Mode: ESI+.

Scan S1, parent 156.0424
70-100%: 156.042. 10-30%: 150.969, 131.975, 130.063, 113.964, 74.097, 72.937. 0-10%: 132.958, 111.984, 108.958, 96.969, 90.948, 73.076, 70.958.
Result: Unknown. RT = 1.6 min

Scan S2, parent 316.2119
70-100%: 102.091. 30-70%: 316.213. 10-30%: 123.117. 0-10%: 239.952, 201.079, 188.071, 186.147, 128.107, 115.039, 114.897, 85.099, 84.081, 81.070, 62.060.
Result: C16H30NO5+; most likely C16H29NO5 as [M+H]+. No structure assigned. Class: Fatty Acyls. Confidence 0.89. RT = 1.8 min.
Chance of each structure for C16H29NO5 [M+H]+: 0.11 COC(=O)CCC(=O)OCCN1C(C)(C)CC(O)CC1(C)C; 0.03 CC1(C)CC(OC(=O)CCCC(=O)O)CC(C)(C)N1CCO (in silico); 0.03 COC(=O)CCC(=O)OC1CC(C)(C)N(CCO)C(C)(C)C1 (in silico); 0.83 not listed
Assigned peaks: m/z 62.060 C2H8NO+; m/z 81.070 C6H9+; m/z 102.091 C5H12NO+; m/z 115.039 C5H7O3+; m/z 123.117 C9H15+; m/z 128.107 C7H14NO+; m/z 316.213 C16H30NO5+ (precursor)

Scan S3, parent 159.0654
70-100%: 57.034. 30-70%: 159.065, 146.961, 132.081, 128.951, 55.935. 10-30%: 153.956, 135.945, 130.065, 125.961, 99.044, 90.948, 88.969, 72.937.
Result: Ion formula probably C7H11O4+. Much of the strong signal is not assigned to this ion. RT = 0.8 min

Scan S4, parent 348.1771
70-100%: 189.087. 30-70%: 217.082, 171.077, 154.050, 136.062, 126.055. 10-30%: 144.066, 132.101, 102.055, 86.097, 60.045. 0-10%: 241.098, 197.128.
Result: Tentatively Ser-Glu-Ile, CCC(C)C(NC(=O)C(CCC(=O)O)NC(=O)C(N)CO)C(=O)O or a related isomer (C14H25N3O7, [M+H]+). Confidence 0.51. RT = 0.7 min.
Chance of each structure for C14H25N3O7 [M+H]+: 0.12 Ser-Glu-Ile, CCC(C)C(NC(=O)C(CCC(=O)O)NC(=O)C(N)CO)C(=O)O; 0.12 Ser-Glu-Leu, CC(C)CC(NC(=O)C(CCC(=O)O)NC(=O)C(N)CO)C(=O)O; 0.76 not listed
Assigned peaks: m/z 60.045 C2H6NO+; m/z 86.097 C5H12N+; m/z 102.055 C4H8NO2+; m/z 126.055 C6H8NO2+; m/z 132.101 C6H14NO2+; m/z 144.066 C6H10NO3+; m/z 154.050 C7H8NO3+; m/z 171.077 C7H11N2O3+; m/z 189.087 C7H13N2O4+; m/z 197.128 C10H17N2O2+; m/z 217.082 C8H13N2O5+

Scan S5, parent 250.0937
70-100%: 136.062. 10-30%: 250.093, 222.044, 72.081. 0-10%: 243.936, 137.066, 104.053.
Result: Composition C10H12N5O3+; not identified further. Confidence 1.00. RT = 0.5 min.
Chance of each structure: 0.30 Adenosine, Nc1ncnc2c1ncn2C1OC(CO)C(O)C1O as [M+H-H2O]+; 0.07 Nc1ncnc2c1ncn2C1OC(CO)=CC1O as [M+H]+; 0.05 5-(6-aminopurin-9-yl)-3-hydroxyoxolane-2-carbaldehyde, Nc1ncnc2c1ncn2C1CC(O)C(C=O)O1 as [M+H]+; 0.58 not listed
Assigned peaks: m/z 136.062 C5H6N5+; m/z 250.093 C10H12N5O3+ (precursor)

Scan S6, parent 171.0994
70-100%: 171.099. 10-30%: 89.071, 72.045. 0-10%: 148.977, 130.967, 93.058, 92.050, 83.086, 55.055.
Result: Not annotated. RT = 1.3 min

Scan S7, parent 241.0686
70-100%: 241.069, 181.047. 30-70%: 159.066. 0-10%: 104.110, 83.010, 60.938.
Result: [M+Na]+ of C9H14O6; best candidate, uncertain: triacetin, CC(=O)OCC(COC(C)=O)OC(C)=O. Class: Glycerolipids. Confidence 0.69. RT = 1.1 min.
Chance of each structure for C9H14O6 [M+Na]+: 0.69 triacetin, CC(=O)OCC(COC(C)=O)OC(C)=O; 0.31 not listed
Assigned peaks: m/z 159.066 C7H11O4+; m/z 181.047 C7H10NaO4+; m/z 241.069 C9H14NaO6+ (precursor)

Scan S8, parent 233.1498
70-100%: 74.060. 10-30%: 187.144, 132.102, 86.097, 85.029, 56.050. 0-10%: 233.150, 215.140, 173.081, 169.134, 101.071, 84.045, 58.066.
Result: C10H21N2O4+; most likely C10H20N2O4 as [M+H]+. No structure assigned. Class: Carboxylic acids and derivatives. Confidence 0.99. RT = 0.5 min.
Chance of each structure for C10H20N2O4 [M+H]+: 0.30 Threonylleucine, CC(C)CC(NC(=O)C(N)C(C)O)C(=O)O; 0.10 Thr-Ile, CCC(C)C(NC(=O)C(N)C(C)O)C(=O)O; 0.60 not listed
Assigned peaks: m/z 56.050 C3H6N+; m/z 74.060 C3H8NO+; m/z 85.029 C4H5O2+; m/z 86.097 C5H12N+; m/z 132.102 C6H14NO2+; m/z 187.144 C9H19N2O2+; m/z 233.150 C10H21N2O4+ (precursor)

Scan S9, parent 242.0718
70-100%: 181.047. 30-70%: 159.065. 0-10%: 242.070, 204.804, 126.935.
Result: [M+Na]+ of C9H14O6, probably triacetin, CC(=O)OCC(COC(C)=O)OC(C)=O. Class: Glycerolipids. What was isolated is the M+1 isotope of that ion. Confidence 0.85. RT = 1.7 min

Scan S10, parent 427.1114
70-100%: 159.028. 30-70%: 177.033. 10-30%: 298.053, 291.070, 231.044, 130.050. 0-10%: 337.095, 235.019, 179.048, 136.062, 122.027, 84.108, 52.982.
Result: Small ions: 136.062 C5H6N5+, 130.050 C5H8NO3+. RT = 0.4 min

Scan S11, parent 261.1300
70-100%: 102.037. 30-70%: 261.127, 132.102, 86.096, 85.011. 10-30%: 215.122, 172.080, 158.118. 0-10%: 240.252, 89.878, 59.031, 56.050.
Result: Small ions: 86.096 C5H12N+. RT = 2.3 min

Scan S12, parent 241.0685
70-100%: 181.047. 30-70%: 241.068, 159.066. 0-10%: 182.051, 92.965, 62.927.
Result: [M+Na]+ of C9H14O6; best candidate, uncertain: triacetin, CC(=O)OCC(COC(C)=O)OC(C)=O. Class: Glycerolipids. Confidence 0.69. RT = 1.6 min.
Chance of each structure for C9H14O6 [M+Na]+: 0.69 triacetin, CC(=O)OCC(COC(C)=O)OC(C)=O; 0.31 not listed
Assigned peaks: m/z 159.066 C7H11O4+; m/z 181.047 C7H10NaO4+; m/z 241.068 C9H14NaO6+ (precursor)

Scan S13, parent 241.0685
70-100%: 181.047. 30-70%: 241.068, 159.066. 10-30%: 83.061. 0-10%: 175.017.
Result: Tentatively triacetin, CC(=O)OCC(COC(C)=O)OC(C)=O or a related isomer (C9H14O6, [M+Na]+). Confidence 0.59. RT = 0.6 min.
Chance of each structure for C9H14O6 [M+Na]+: 0.44 triacetin, CC(=O)OCC(COC(C)=O)OC(C)=O; 0.07 dimethyl 3-acetyloxypentanedioate, COC(=O)CC(CC(=O)OC)OC(C)=O; 0.49 not listed
Assigned peaks: m/z 159.066 C7H11O4+; m/z 181.047 C7H10NaO4+; m/z 241.068 C9H14NaO6+ (precursor)

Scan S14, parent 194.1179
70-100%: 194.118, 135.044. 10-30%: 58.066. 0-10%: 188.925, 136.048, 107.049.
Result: [M]+ of C11H16NO2; best candidate, uncertain: (4-carboxyphenyl)methyl-trimethylazanium, C[N+](C)(C)Cc1ccc(C(=O)O)cc1. Confidence 0.58. RT = 1.1 min.
Chance of each structure for C11H16NO2 [M]+: 0.58 (4-carboxyphenyl)methyl-trimethylazanium, C[N+](C)(C)Cc1ccc(C(=O)O)cc1; 0.06 (3-carboxyphenyl)methyl-trimethylazanium, C[N+](C)(C)Cc1cccc(C(=O)O)c1; 0.36 not listed
Assigned peaks: m/z 58.066 C3H8N+; m/z 107.049 C7H7O+; m/z 135.044 C8H7O2+; m/z 194.118 C11H16NO2+ (precursor)

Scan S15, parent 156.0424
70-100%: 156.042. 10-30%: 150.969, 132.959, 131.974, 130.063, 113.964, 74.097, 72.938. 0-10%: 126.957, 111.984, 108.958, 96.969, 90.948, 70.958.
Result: Reads as inorganic or metal-containing ion. This scan alone may not settle the call. Confidence 0.78. RT = 1.1 min

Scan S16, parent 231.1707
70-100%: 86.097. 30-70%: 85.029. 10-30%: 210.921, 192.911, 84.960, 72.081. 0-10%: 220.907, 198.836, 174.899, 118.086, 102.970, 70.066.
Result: Ion formula probably C11H23N2O3+. Class: Carboxylic acids and derivatives. Confidence 0.69. RT = 0.7 min.
Chance of each structure for C11H22N2O3 [M+H]+: 0.09 Leucylvaline, CC(C)CC(N)C(=O)NC(C(=O)O)C(C)C; 0.09 H-Ile-Val-OH, CCC(C)C(N)C(=O)NC(C(=O)O)C(C)C; 0.82 not listed
Assigned peaks: m/z 72.081 C4H10N+; m/z 85.029 C4H5O2+; m/z 86.097 C5H12N+

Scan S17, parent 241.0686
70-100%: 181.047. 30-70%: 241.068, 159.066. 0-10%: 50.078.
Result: Tentatively triacetin, CC(=O)OCC(COC(C)=O)OC(C)=O or a related isomer (C9H14O6, [M+Na]+). Confidence 0.58. RT = 2.2 min.
Chance of each structure for C9H14O6 [M+Na]+: 0.44 triacetin, CC(=O)OCC(COC(C)=O)OC(C)=O; 0.07 dimethyl 3-acetyloxypentanedioate, COC(=O)CC(CC(=O)OC)OC(C)=O; 0.49 not listed
Assigned peaks: m/z 159.066 C7H11O4+; m/z 181.047 C7H10NaO4+; m/z 241.068 C9H14NaO6+ (precursor)

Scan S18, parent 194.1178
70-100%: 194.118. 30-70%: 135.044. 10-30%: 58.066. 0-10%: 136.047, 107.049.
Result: [M]+ of C11H16NO2; best candidate, uncertain: (4-carboxyphenyl)methyl-trimethylazanium, C[N+](C)(C)Cc1ccc(C(=O)O)cc1. Confidence 0.58. RT = 1.6 min.
Chance of each structure for C11H16NO2 [M]+: 0.58 (4-carboxyphenyl)methyl-trimethylazanium, C[N+](C)(C)Cc1ccc(C(=O)O)cc1; 0.06 (3-carboxyphenyl)methyl-trimethylazanium, C[N+](C)(C)Cc1cccc(C(=O)O)c1; 0.36 not listed
Assigned peaks: m/z 58.066 C3H8N+; m/z 107.049 C7H7O+; m/z 135.044 C8H7O2+; m/z 194.118 C11H16NO2+ (precursor)

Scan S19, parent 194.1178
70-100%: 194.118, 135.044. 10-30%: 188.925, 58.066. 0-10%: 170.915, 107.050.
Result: [M]+ of C11H16NO2; best candidate, uncertain: (4-carboxyphenyl)methyl-trimethylazanium, C[N+](C)(C)Cc1ccc(C(=O)O)cc1. Confidence 0.57. RT = 0.6 min.
Chance of each structure for C11H16NO2 [M]+: 0.57 (4-carboxyphenyl)methyl-trimethylazanium, C[N+](C)(C)Cc1ccc(C(=O)O)cc1; 0.06 (3-carboxyphenyl)methyl-trimethylazanium, C[N+](C)(C)Cc1cccc(C(=O)O)c1; 0.37 not listed
Assigned peaks: m/z 58.066 C3H8N+; m/z 107.050 C7H7O+; m/z 135.044 C8H7O2+; m/z 194.118 C11H16NO2+ (precursor)

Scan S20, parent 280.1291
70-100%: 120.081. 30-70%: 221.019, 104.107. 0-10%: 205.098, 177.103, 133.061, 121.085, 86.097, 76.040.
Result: [M+H]+ of C13H17N3O4; probably Phe-Gly-Gly, NC(Cc1ccccc1)C(=O)NCC(=O)NCC(=O)O or a near isomer. Confidence 0.75. RT = 0.5 min.
Chance of each structure for C13H17N3O4 [M+H]+: 0.75 Phe-Gly-Gly, NC(Cc1ccccc1)C(=O)NCC(=O)NCC(=O)O; 0.25 not listed
Assigned peaks: m/z 86.097 C5H12N+; m/z 104.107 C5H14NO+; m/z 120.081 C8H10N+; m/z 205.098 C11H13N2O2+

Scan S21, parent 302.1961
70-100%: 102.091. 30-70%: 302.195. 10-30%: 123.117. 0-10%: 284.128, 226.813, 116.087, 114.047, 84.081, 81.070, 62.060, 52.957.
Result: [M+H]+ of C15H27NO5; best candidate, uncertain: CC1(C)CC(OC(=O)CCC(=O)O)CC(C)(C)N1CCO. Confidence 0.64. RT = 0.6 min.
Chance of each structure for C15H27NO5 [M+H]+: 0.64 CC1(C)CC(OC(=O)CCC(=O)O)CC(C)(C)N1CCO; 0.05 CC1(C)CC(O)CC(C)(C)N1CCOC(=O)CCC(=O)O; 0.04 CCON1C(C)(C)CC(OC(=O)CCC(=O)O)CC1(C)C; 0.03 CC(O)N1C(C)(C)CC(OC(=O)CCC(=O)O)CC1(C)C; 0.24 not listed
Assigned peaks: m/z 81.070 C6H9+; m/z 102.091 C5H12NO+; m/z 123.117 C9H15+; m/z 302.195 C15H28NO5+ (precursor)

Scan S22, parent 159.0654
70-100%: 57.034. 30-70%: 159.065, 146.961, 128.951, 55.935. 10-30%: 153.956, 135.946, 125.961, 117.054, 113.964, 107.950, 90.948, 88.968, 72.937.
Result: Ion formula probably C7H11O4+. Much of the strong signal is not assigned to this ion. RT = 1.7 min

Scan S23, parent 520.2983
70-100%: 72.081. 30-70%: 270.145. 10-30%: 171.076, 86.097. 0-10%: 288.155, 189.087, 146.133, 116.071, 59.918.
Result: Tentatively Seryl-Threonyl-Valyl-Leucyl-Threonine, CC(C)CC(NC(=O)C(NC(=O)C(NC(=O)C(N)CO)C(C)O)C(C)C)C(=O)NC(C(=O)O)C(C)O or a related isomer (C22H41N5O9, [M+H]+). Class: Carboxylic acids and derivatives. Confidence 0.51. RT = 1.5 min.
Chance of each structure for C22H41N5O9 [M+H]+: 0.51 Seryl-Threonyl-Valyl-Leucyl-Threonine, CC(C)CC(NC(=O)C(NC(=O)C(NC(=O)C(N)CO)C(C)O)C(C)C)C(=O)NC(C(=O)O)C(C)O; 0.49 not listed
Assigned peaks: m/z 72.081 C4H10N+; m/z 86.097 C5H12N+; m/z 116.071 C5H10NO2+; m/z 171.076 C7H11N2O3+; m/z 189.087 C7H13N2O4+; m/z 270.145 C12H20N3O4+; m/z 288.155 C12H22N3O5+

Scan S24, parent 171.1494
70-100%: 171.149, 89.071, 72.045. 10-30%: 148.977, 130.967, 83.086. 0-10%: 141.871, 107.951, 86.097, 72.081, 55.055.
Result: C9H19N2O+; most likely C9H18N2O as [M+H]+. No structure assigned. Confidence 0.89. RT = 0.6 min.
Chance of each structure for C9H18N2O [M+H]+: 0.28 3-Cyclohexyl-1,1-dimethylurea, CN(C)C(=O)NC1CCCCC1; 0.72 not listed
Assigned peaks: m/z 55.055 C4H7+; m/z 72.045 C3H6NO+; m/z 83.086 C6H11+; m/z 86.097 C5H12N+; m/z 89.071 C3H9N2O+; m/z 171.149 C9H19N2O+ (precursor)

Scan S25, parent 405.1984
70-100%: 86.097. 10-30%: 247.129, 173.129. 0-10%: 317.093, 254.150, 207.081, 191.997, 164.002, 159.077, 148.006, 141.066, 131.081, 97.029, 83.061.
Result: Ion formula probably C16H29N4O8+. Confidence 0.80. RT = 0.5 min.
Chance of each structure for C16H28N4O8 [M+H]+: 0.07 CCC(C)C(NC(=O)C(CO)NC(=O)C(C)N)C(=O)NC(CC(=O)O)C(=O)O (in silico); 0.04 CCC(C)C(N)C(=O)NC(CO)C(=O)NC(C)C(=O)NC(CC(=O)O)C(=O)O (in silico); 0.89 not listed
Assigned peaks: m/z 86.097 C5H12N+; m/z 131.081 C5H11N2O2+; m/z 159.077 C6H11N2O3+; m/z 173.129 C8H17N2O2+; m/z 247.129 C10H19N2O5+; m/z 254.150 C12H20N3O3+

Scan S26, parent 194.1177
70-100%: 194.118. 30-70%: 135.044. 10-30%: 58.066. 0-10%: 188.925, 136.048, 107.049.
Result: [M]+ of C11H16NO2; best candidate, uncertain: (4-carboxyphenyl)methyl-trimethylazanium, C[N+](C)(C)Cc1ccc(C(=O)O)cc1. Confidence 0.58. RT = 2.1 min.
Chance of each structure for C11H16NO2 [M]+: 0.58 (4-carboxyphenyl)methyl-trimethylazanium, C[N+](C)(C)Cc1ccc(C(=O)O)cc1; 0.06 (3-carboxyphenyl)methyl-trimethylazanium, C[N+](C)(C)Cc1cccc(C(=O)O)c1; 0.36 not listed
Assigned peaks: m/z 58.066 C3H8N+; m/z 107.049 C7H7O+; m/z 135.044 C8H7O2+; m/z 194.118 C11H16NO2+ (precursor)

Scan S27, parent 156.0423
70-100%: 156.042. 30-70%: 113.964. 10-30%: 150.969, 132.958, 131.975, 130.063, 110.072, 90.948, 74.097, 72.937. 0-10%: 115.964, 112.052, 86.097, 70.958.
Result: Reads as inorganic or metal-containing ion. This scan alone may not settle the call. Confidence 0.78. RT = 0.6 min

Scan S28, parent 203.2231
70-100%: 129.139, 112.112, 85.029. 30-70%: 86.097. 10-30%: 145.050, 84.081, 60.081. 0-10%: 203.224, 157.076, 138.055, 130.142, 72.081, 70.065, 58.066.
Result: Best structure, with high confidence: Spermine, NCCCNCCCCNCCCN (C10H26N4, [M+H]+). Much of the strong signal is not assigned to this ion. RT = 0.4 min

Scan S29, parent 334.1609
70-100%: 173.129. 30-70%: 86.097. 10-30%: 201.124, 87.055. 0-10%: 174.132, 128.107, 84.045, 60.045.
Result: C13H24N3O7+; most likely C13H23N3O7 as [M+H]+. No structure assigned. Class: Polypeptides. Confidence 0.97. RT = 0.4 min.
Chance of each structure for C13H23N3O7 [M+H]+: 0.11 Ser-Leu-Asp, CC(C)CC(NC(=O)C(N)CO)C(=O)NC(CC(=O)O)C(=O)O; 0.03 Ser-Ile-Asp, CCC(C)C(NC(=O)C(N)CO)C(=O)NC(CC(=O)O)C(=O)O; 0.86 not listed
Assigned peaks: m/z 60.045 C2H6NO+; m/z 86.097 C5H12N+; m/z 87.055 C3H7N2O+; m/z 128.107 C7H14NO+; m/z 173.129 C8H17N2O2+; m/z 201.124 C9H17N2O3+

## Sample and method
Sample origin: Mus musculus
Acquired on: Q Exactive
Method: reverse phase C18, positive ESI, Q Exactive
Extract: methanol-water (1:1)
Material: gallbladder
Title: ABX 3D Mouse Plates 1-16
Tags: 3DMouse
